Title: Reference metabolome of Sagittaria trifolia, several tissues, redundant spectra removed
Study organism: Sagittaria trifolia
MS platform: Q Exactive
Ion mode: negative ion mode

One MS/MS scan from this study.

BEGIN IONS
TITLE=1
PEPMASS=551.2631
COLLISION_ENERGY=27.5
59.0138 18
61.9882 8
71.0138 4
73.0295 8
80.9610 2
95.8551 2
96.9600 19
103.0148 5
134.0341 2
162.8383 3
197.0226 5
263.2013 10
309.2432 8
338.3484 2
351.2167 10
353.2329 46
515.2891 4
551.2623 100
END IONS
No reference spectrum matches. No confident formula. Fragments with one fitting formula: 73.0295 C3H5O2-, 71.0138 C3H3O2-, 59.0138 C2H3O2-.
